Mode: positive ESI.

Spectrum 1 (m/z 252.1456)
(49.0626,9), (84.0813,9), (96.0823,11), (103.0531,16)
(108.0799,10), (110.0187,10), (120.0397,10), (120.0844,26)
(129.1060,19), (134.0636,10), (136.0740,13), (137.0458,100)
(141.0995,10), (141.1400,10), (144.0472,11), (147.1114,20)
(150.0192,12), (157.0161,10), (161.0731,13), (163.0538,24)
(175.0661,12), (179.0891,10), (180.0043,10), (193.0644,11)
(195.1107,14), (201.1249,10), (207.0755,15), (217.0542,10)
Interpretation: Small ions: 141.1400 C8H17N2+, 84.0813 C5H10N+. It comes off at 0.6 min.

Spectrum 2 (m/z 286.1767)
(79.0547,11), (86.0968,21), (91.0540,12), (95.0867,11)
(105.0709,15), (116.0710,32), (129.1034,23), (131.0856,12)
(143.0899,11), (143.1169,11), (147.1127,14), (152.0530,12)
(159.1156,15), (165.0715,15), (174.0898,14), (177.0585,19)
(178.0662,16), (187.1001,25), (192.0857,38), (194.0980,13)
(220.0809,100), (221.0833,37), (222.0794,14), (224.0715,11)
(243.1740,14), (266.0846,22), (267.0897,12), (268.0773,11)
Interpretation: Tentative composition C13H24N3O4+. A better scan would help confirm this. Much of the strong signal is not assigned to this ion. It comes off at 1.8 min.

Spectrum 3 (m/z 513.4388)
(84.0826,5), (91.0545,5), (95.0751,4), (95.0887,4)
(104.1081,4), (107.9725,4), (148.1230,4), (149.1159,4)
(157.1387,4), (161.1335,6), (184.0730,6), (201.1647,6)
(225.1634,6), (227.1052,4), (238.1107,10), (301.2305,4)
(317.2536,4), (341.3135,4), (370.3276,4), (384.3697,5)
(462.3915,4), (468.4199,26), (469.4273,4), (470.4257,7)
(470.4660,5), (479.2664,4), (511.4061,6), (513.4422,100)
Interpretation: Mass differences fit CH3NO to 468.4199. Small ions: 161.1335 C12H17+, 104.1081 C5H14NO+, 91.0545 C7H7+. Commonly read as 104.1081 (choline), 91.0545 (benzyl or tropylium), though other structures fit. Formula candidates: C33H57N2O2+ (51% of fragment height). It comes off at 4.8 min.

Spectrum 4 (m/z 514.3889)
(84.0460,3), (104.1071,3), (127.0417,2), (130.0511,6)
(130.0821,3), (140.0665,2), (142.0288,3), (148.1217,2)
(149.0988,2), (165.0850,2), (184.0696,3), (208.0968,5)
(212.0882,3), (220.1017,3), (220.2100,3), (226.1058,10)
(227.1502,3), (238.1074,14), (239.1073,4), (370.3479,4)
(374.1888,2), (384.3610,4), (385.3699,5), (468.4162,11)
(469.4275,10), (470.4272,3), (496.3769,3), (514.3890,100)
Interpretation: Small ions: 130.0511 C5H8NO3+, 104.1071 C5H14NO+. Commonly read as 104.1071 (choline), though other structures fit. It comes off at 4.9 min.

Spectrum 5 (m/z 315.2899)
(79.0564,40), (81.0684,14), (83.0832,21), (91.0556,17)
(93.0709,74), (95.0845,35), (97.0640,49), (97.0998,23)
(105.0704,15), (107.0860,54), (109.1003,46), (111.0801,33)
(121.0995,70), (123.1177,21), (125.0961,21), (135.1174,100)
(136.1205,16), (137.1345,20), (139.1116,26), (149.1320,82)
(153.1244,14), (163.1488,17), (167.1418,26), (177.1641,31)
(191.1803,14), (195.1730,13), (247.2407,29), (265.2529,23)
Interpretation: Tentative composition C19H39O3+. This ion alone may not settle the call. It comes off at 5.7 min.

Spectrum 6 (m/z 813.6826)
(86.0983,3), (146.9589,3), (146.9832,11), (164.9901,2)
(184.0740,100) "C5H15NO4P+", (185.0771,11), (485.3350,3), (485.3699,2)
(487.3718,3), (553.5164,2), (605.5518,4), (606.5446,3)
(627.5294,4), (628.5377,3), (751.5155,3), (752.5356,3)
(753.5311,2), (810.5934,7), (811.6221,4)
Interpretation: Ion C47H94N2O6P+, likely [M+H]+ of C47H93N2O6P; structure open. Class: Sphingolipids. It comes off at 5.9 min.

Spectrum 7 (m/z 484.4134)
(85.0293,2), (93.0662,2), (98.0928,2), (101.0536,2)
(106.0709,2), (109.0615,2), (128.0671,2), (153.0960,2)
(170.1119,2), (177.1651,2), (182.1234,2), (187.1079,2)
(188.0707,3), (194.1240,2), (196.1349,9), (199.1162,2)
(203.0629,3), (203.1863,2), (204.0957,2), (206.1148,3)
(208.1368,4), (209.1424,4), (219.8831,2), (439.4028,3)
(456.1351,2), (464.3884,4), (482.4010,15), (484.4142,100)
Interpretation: Small ions: 85.0293 C4H5O2+. Formula candidates: C32H54NO2+ (39% of fragment height). It comes off at 6.2 min.

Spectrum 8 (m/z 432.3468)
(85.0275,7), (107.0488,8) "C7H7O+", (108.0860,5), (109.1011,5) "C8H13+"
(116.0881,5), (119.0846,10), (120.0807,39) "C8H10N+", (121.0863,8)
(123.1174,5) "C9H15+", (125.0636,4), (131.0489,5) "C9H7O+", (137.0950,15)
(138.0578,5), (159.0993,5), (163.0745,5), (163.1131,5) "C11H15O+"
(165.0921,100) "C10H13O2+", (166.0925,18), (167.0982,5), (175.1063,5)
(178.1366,6), (182.1080,4), (190.1064,5), (205.1224,7) "C13H17O2+"
(206.1292,5), (265.1020,5), (278.2863,4) "C19H36N+", (299.2774,5)
Interpretation: Tentative composition C27H46NO3+. It comes off at 6.6 min.

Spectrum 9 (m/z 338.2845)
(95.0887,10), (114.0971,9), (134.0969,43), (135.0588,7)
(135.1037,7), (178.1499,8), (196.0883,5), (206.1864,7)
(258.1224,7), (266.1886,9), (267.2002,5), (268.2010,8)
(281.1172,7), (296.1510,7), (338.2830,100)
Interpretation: Ion formula C24H36N+; adduct and structure open. A better scan would help confirm this. It comes off at 6.8 min.

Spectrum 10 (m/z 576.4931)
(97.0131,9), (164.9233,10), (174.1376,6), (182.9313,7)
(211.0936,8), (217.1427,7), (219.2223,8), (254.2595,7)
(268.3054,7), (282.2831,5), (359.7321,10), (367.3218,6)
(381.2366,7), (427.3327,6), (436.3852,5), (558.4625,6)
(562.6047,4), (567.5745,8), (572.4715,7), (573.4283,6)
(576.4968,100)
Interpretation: Tentative composition C34H67NNaO4+. This ion alone may not settle the call. It comes off at 6.9 min.

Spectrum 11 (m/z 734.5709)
(86.0607,4) "C4H8NO+", (135.1135,5), (184.0739,19) "C9H12O4+•", (201.1619,7)
(247.2462,5), (252.2699,8) "C17H34N+", (264.2676,30), (265.2536,24) "C18H33O+"
(272.2603,23) "C16H34NO2+", (280.2664,5), (282.2790,84) "C18H36NO+", (283.2827,19)
(300.2894,43) "C18H38NO2+", (301.2903,7), (314.2662,5), (318.3000,11) "C18H40NO3+"
(344.2783,4), (506.4915,8), (518.4838,8), (519.4996,5)
(536.4998,18) "C38H64O+•", (537.5087,14), (554.5125,100), (555.5184,45)
(556.5161,8), (572.5230,20), (573.5272,15) "C38H69O3+", (574.5157,6)
Interpretation: Ion formula C40H80NO10+; adduct and structure open. Class: Sphingolipids. It comes off at 7.0 min.

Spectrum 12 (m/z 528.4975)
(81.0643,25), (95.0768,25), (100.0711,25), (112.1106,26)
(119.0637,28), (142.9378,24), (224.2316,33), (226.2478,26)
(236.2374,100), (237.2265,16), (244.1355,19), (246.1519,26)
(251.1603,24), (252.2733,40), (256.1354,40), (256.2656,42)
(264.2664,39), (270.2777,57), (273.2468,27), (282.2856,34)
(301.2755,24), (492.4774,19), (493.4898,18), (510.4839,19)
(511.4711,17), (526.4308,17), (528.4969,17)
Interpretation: Ion formula C32H66NO4+; adduct and structure open. It comes off at 7.5 min.

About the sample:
Organism: Mus musculus
Instrument: impact
Genotype: ApoE knockout
Material: feces
Title: ApoE-Knockout Mice Hypoxia Antibiotics
Accession: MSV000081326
